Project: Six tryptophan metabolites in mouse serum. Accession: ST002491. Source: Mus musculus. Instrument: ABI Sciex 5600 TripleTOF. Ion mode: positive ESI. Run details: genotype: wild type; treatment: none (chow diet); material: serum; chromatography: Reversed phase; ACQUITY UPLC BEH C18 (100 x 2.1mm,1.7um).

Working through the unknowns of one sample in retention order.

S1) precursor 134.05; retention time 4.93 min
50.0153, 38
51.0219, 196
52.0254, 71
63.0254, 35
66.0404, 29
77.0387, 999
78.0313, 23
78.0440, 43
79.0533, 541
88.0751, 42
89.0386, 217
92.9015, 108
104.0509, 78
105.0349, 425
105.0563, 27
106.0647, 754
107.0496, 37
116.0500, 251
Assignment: Likely inorganic or metal-containing ion. This scan alone may not settle the call. Confidence 0.78.

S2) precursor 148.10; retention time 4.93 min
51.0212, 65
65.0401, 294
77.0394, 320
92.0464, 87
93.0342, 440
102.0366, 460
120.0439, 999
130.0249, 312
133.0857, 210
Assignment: Likely inorganic or metal-containing ion. This scan alone may not settle the call. Confidence 0.77.

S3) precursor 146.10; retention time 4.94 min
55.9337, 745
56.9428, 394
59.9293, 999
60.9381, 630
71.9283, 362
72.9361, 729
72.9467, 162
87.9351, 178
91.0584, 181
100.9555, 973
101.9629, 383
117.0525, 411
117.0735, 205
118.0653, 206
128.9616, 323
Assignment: Likely inorganic or metal-containing ion. Confidence 0.80.

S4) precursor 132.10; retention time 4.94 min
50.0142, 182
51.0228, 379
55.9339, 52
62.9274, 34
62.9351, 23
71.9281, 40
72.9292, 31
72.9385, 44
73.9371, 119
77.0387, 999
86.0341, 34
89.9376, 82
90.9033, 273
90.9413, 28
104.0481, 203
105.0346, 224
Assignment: Unknown. The spectrum may be mixed.

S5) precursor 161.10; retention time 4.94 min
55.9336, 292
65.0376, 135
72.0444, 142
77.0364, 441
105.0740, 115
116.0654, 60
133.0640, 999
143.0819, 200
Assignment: Likely inorganic or metal-containing ion. This scan alone may not settle the call. Confidence 0.78.

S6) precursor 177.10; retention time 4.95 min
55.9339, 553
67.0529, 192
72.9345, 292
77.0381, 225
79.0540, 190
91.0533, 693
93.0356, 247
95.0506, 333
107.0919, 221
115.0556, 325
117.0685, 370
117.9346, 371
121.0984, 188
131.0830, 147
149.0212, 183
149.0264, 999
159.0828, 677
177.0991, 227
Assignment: Fragments with one fitting formula: 79.0540 C6H7+, 77.0381 C6H5+.

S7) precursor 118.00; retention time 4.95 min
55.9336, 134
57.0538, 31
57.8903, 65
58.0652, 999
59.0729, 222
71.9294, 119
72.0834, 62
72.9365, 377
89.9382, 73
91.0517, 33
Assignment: Likely inorganic or metal-containing ion. Confidence 0.80.

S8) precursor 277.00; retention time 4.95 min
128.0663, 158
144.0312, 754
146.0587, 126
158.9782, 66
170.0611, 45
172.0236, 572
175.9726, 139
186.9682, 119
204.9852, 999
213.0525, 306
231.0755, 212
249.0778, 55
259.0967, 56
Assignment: Likely inorganic or metal-containing ion. This scan alone may not settle the call. Confidence 0.78.
